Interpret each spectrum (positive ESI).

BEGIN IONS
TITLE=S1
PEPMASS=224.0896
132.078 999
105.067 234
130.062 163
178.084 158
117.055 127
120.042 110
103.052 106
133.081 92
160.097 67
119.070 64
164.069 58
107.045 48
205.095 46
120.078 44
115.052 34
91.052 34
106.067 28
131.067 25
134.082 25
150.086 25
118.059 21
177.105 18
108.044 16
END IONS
Tentatively 2-(carboxymethylamino)-3-phenylpropanoic acid, O=C(O)CNC(Cc1ccccc1)C(=O)O (C11H13NO4, [M+H]+). Likely class: Carboxylic acids and derivatives. Confidence 0.60. Eluted at 0.6 min.
Candidates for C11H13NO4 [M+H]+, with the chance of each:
  2-(carboxymethylamino)-3-phenylpropanoic acid, O=C(O)CNC(Cc1ccccc1)C(=O)O (0.60)
  something else (0.40)
Peaks:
  178.084: C10H12NO2+ (CH2O2 lost)
  164.069: C9H10NO2+ (C2H4O2 lost)
  132.078: C9H10N+ (C2H4O4 lost)
  120.042: C7H6NO+
  119.070: C5H11O3+
  103.052: C8H7+

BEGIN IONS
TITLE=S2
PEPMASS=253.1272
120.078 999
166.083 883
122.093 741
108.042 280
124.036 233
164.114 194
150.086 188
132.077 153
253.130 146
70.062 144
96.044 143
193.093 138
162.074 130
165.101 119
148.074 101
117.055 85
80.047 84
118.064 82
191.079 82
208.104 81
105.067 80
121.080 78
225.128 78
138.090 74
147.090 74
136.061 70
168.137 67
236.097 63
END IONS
Ion C11H17N4O3+, likely [M+H]+ of C11H16N4O3; structure open. Confidence 0.82. Eluted at 0.7 min.
Peaks:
  253.130: C11H17N4O3+ precursor
  208.104: C10H14N3O2+ (CH3NO lost)
  191.079: C10H11N2O2+ (CH6N2O lost)
  165.101: C9H13N2O+ (C2H4N2O2 lost)
  150.086: C4H12N3O3+
  148.074: C9H10NO+
  147.090: C9H11N2+
  138.090: C8H12NO+
  120.078: C8H10N+
  118.064: C8H8N+
  96.044: C5H6NO+
  80.047: C5H6N+

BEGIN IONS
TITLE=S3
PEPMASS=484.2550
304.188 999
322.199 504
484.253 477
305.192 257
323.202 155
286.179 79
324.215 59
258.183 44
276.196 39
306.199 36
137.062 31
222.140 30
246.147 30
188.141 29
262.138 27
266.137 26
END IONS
Ion C24H38NO9+, likely [M+H]+ of C24H37NO9; structure open. Confidence 0.90. Eluted at 0.8 min.
Peaks:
  484.253: C24H38NO9+ precursor
  324.215: C18H30NO4+
  322.199: C18H28NO4+
  304.188: C18H26NO3+
  286.179: C18H24NO2+
  258.183: C17H24NO+

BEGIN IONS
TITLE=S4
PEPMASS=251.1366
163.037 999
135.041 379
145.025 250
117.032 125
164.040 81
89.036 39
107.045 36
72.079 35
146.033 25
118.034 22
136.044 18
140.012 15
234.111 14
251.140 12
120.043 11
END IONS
[M+H]+ of C13H18N2O3, probably Caffeoyl putrescin, NCCCCNC(=O)C=Cc1ccc(O)c(O)c1. Likely class: Cinnamic acids and derivatives. Confidence 0.88. Eluted at 0.8 min.
Candidates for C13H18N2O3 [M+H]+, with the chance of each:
  Caffeoyl putrescin, NCCCCNC(=O)C=Cc1ccc(O)c(O)c1 (0.88)
  something else (0.12)
Peaks:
  163.037: C9H7O3+ caffeoyl acylium
  135.041: C8H7O2+ (piece *C=Cc1ccc(O)c(O)c1)
  117.032: C8H5O+

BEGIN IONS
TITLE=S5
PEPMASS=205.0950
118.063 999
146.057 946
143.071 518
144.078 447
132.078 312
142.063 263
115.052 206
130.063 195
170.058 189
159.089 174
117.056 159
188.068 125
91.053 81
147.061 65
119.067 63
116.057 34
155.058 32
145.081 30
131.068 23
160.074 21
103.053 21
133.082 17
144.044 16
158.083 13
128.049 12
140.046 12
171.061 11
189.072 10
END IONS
[M+H]+ of C11H12N2O2, probably Tryptophan, NC(Cc1c[nH]c2ccccc12)C(=O)O. Likely class: Indoles and derivatives. Confidence 0.72. Eluted at 1.0 min.
Candidates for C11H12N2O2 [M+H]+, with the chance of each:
  Tryptophan, NC(Cc1c[nH]c2ccccc12)C(=O)O (0.72)
  something else (0.28)
Peaks:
  188.068: C11H10NO2+ (NH3 lost)
  170.058: C11H8NO+ (H2O + NH3 lost)
  159.089: C10H11N2+ tryptophan immonium
  146.057: C9H8NO+ (C2H5NO lost)
  144.078: C10H10N+ (CH3NO2 lost)
  142.063: C10H8N+ (CH5NO2 lost)
  132.078: C9H10N+ (piece *Cc1c[nH]c2ccccc12)
  130.063: C9H8N+ indolylmethyl (quinolinium)
  118.063: C8H8N+ (piece *c1c[nH]c2ccccc12)
  115.052: C9H7+ (C2H6N2O2 lost)
  91.053: C7H7+

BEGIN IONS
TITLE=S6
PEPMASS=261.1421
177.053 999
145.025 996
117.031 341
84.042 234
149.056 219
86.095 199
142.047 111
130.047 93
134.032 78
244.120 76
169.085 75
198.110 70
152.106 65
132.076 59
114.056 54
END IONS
The ion is C11H21N2O5+. A better scan would help confirm this. Eluted at 1.2 min.

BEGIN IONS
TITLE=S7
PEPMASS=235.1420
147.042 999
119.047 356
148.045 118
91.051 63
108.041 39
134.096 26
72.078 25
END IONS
Tentatively Coumaroyl putrescin, NCCCCNC(=O)C=Cc1ccc(O)cc1 (C13H18N2O2, [M+H]+). Likely class: Cinnamic acids and derivatives. Confidence 0.58. Eluted at 1.3 min.
Candidates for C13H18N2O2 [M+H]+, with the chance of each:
  Coumaroyl putrescin, NCCCCNC(=O)C=Cc1ccc(O)cc1 (0.58)
  something else (0.42)
Peaks:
  147.042: C9H7O2+ (C4H12N2 lost)
  119.047: C8H7O+

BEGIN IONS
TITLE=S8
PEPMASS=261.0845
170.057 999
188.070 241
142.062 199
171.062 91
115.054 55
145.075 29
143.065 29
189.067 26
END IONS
Tentatively O=C(O)C1Cc2c([nH]c3ccccc23)C(C(=O)O)N1 (C13H12N2O4, [M+H]+). Confidence 0.59. Eluted at 1.6 min.
Candidates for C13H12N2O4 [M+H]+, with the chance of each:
  O=C(O)C1Cc2c([nH]c3ccccc23)C(C(=O)O)N1 (0.59)
  something else (0.41)
Peaks:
  188.070: C11H10NO2+ (C2H3NO2 lost)
  170.057: C11H8NO+ (C2H5NO3 lost)
  142.062: C10H8N+
  115.054: C9H7+

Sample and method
Source given for the study: food metagenome
Instrument: maXis
Setting: solid material, frozen
Method: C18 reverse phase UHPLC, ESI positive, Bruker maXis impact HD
Food category: food_source_plant
Extract: ethanol-water (19:1)
Material: Other_vegetables_spices_mix_NFS
Study: GFOP - Food - Beverage - Data set 1
Accession: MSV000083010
